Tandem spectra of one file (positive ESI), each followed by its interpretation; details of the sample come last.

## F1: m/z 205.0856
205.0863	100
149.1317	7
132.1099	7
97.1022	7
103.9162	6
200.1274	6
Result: Best ion formula, uncertain: C12H13O3+. It comes off at 15.2 min.

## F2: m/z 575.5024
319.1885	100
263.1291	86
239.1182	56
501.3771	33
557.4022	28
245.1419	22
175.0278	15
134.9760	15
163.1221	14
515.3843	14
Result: Ion formula C37H67O4+; adduct and structure open. A better scan would help confirm this. Much of the strong signal is not assigned to this ion. It comes off at 15.2 min.

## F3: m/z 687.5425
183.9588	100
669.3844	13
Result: Ion formula C38H76N2O6P+; adduct and structure open. A better scan would help confirm this. Much of the strong signal is not assigned to this ion. It comes off at 15.3 min.

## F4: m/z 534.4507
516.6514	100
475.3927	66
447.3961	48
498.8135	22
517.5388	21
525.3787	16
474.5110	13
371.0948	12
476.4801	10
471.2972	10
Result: Best ion formula, uncertain: C33H60NO4+. A better scan would help confirm this. Much of the strong signal is not assigned to this ion. It comes off at 15.3 min.

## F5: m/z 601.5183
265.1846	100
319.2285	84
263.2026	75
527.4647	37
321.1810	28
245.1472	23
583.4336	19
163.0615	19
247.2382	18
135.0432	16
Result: Best ion formula, uncertain: C39H69O4+. It comes off at 15.3 min.

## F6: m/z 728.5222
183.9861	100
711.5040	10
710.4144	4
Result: Best ion formula, uncertain: C40H75NO8P+. A better scan would help confirm this. It comes off at 15.3 min.

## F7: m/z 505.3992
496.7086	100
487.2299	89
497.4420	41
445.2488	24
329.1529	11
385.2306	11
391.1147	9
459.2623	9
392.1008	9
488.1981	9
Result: Best ion formula, uncertain: C30H53N2O4+. A better scan would help confirm this. Much of the strong signal is not assigned to this ion. It comes off at 15.4 min.

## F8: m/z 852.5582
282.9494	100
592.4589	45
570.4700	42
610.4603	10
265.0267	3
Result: Best ion formula, uncertain: C43H83NO13P+. This ion alone may not settle the call. Estimated probability 0.85. It comes off at 15.5 min.
Assigned peaks: 282.9494 C6H4O11P+ | 592.4589 C35H62NO6+ | 610.4603 C35H65NO5P+

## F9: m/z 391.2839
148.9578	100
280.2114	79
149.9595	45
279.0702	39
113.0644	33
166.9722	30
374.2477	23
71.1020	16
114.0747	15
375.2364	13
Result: Best ion formula, uncertain: C24H39O4+. A better scan would help confirm this. Much of the strong signal is not assigned to this ion. It comes off at 15.5 min.

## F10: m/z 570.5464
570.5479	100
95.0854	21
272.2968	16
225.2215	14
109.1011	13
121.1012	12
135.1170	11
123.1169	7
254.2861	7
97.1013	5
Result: Low-mass fragments fit 135.1170 C10H15+, 123.1169 C9H15+, 121.1012 C9H13+, 109.1011 C8H13+, 97.1013 C7H13+, 95.0854 C7H11+. No confident formula. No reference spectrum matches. It comes off at 15.6 min.

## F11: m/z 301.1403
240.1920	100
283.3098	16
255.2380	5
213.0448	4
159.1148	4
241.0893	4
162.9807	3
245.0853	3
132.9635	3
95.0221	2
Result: Best ion formula, uncertain: C16H22NaO4+. A better scan would help confirm this. It comes off at 15.6 min.

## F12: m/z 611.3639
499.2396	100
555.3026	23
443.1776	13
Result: Best ion formula, uncertain: C40H52O3P+. Likely class: Benzene and substituted derivatives. Estimated probability 0.66. It comes off at 15.7 min.
Assigned peaks: 443.1776 C28H28O3P+ | 499.2396 C32H36O3P+ | 555.3026 C36H44O3P+ loss of C4H8
Candidates for C40H51O3P [M+H]+, with the chance of each: 0.10 CC(C)(C)c1ccc(OP(Oc2ccc(-c3ccccc3)cc2)Oc2ccc(C(C)(C)C)cc2C(C)(C)C)c(C(C)(C)C)c1 (in silico) | 0.90 something else

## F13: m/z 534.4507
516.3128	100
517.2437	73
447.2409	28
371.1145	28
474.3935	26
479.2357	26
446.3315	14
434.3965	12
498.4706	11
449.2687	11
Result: Best ion formula, uncertain: C33H60NO4+. Much of the strong signal is not assigned to this ion. It comes off at 15.7 min.

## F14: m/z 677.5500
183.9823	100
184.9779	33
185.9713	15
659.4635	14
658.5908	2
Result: Reads as inorganic or metal-containing ion. Estimated probability 0.80. It comes off at 16.0 min.

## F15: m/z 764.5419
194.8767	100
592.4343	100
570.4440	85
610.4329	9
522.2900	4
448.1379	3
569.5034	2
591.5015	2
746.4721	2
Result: Best ion formula, uncertain: C40H79NO10P+. A better scan would help confirm this. It comes off at 16.0 min.

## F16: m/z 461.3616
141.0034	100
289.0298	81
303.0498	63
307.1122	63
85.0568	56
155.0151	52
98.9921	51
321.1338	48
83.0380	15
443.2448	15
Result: Ion formula C29H49O4+; adduct and structure open. A better scan would help confirm this. Much of the strong signal is not assigned to this ion. It comes off at 16.0 min.

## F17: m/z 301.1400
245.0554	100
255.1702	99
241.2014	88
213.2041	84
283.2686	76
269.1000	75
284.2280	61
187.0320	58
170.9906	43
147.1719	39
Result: No confident formula. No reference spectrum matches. It comes off at 16.1 min.

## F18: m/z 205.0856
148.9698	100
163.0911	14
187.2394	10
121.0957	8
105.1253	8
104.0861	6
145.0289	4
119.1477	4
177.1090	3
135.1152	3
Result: Best ion formula, uncertain: C12H13O3+. A better scan would help confirm this. Much of the strong signal is not assigned to this ion. It comes off at 16.2 min.

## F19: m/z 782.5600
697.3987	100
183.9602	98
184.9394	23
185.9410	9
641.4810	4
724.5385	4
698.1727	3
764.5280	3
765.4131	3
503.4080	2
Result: Best ion formula, uncertain: C44H79NO8P+. The selected precursor is its M+2 isotope peak. It comes off at 16.2 min.

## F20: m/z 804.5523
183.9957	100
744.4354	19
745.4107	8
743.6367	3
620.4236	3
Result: Best ion formula, uncertain: C46H79NO8P+. A better scan would help confirm this. It comes off at 16.3 min.

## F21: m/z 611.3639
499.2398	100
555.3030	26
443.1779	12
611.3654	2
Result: Best ion formula, uncertain: C40H52O3P+. Likely class: Benzene and substituted derivatives. Estimated probability 0.66. It comes off at 16.3 min.
Assigned peaks: 443.1779 C28H28O3P+ | 499.2398 C32H36O3P+ | 555.3030 C36H44O3P+ loss of C4H8 | 611.3654 precursor
Candidates for C40H51O3P [M+H]+, with the chance of each: 0.10 CC(C)(C)c1ccc(OP(Oc2ccc(-c3ccccc3)cc2)Oc2ccc(C(C)(C)C)cc2C(C)(C)C)c(C(C)(C)C)c1 (in silico) | 0.90 something else

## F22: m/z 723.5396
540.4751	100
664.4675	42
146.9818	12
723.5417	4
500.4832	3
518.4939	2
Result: Tentatively the lipid SM 34:2;O2 (C39H77N2O6P, [M+Na]+). Estimated probability 0.55. It comes off at 16.4 min.
Assigned peaks: 146.9818 C2H5NaO4P+ | 540.4751 C34H63NNaO2+ | 664.4675 C36H68NNaO6P+ loss of C3H9N | 723.5417 precursor

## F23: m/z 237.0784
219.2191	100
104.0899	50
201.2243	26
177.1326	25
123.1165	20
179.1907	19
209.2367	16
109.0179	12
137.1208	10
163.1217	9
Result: Best ion formula, uncertain: C12H14ClN2O+. A better scan would help confirm this. Much of the strong signal is not assigned to this ion. It comes off at 16.6 min.

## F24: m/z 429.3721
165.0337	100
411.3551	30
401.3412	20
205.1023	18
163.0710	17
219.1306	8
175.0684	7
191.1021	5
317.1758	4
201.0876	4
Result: Best ion formula, uncertain: C29H49O2+. It comes off at 16.7 min.

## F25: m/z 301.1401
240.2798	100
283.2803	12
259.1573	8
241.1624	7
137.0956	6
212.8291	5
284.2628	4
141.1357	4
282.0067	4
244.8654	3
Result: Ion formula C16H22NaO4+; adduct and structure open. This ion alone may not settle the call. It comes off at 16.7 min.

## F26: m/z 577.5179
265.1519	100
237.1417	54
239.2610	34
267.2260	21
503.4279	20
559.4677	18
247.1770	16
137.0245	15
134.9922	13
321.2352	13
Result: Ion formula C37H69O4+; adduct and structure open. A better scan would help confirm this. Much of the strong signal is not assigned to this ion. It comes off at 16.8 min.

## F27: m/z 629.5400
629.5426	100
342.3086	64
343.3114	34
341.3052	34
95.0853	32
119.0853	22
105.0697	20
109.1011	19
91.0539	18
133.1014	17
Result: Best ion formula, uncertain: C41H71O4+. Likely class: Glycerolipids. The selected precursor is its M+2 isotope peak. Estimated probability 0.85. It comes off at 17.0 min.

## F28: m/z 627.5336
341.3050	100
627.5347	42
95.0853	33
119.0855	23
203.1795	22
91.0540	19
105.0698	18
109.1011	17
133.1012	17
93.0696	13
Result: Best ion formula, uncertain: C41H71O4+. It comes off at 17.0 min.
Assigned peaks: 91.0540 C7H7+ | 93.0696 C7H9+ | 95.0853 C7H11+ | 105.0698 C8H9+ | 109.1011 C8H13+ | 119.0855 C9H11+ | 133.1012 C10H13+ | 203.1795 C15H23+ | 341.3050 C21H41O3+ | 627.5347 precursor

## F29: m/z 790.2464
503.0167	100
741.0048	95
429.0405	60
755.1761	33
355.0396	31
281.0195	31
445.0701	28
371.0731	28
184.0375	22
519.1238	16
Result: Reads as siloxane background ion. A better scan would help confirm this. Estimated probability 0.93. It comes off at 17.1 min.

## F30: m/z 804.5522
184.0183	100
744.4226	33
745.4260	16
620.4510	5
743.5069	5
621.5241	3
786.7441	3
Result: Best ion formula, uncertain: C46H79NO8P+. A better scan would help confirm this. Much of the strong signal is not assigned to this ion. It comes off at 17.1 min.

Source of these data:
Organism: Homo sapiens
Mass spectrometer: LTQ Velos ETD
Clinical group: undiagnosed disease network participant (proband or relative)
Material: blood plasma
Method: LC-MS/MS lipidomics positive mode
Project: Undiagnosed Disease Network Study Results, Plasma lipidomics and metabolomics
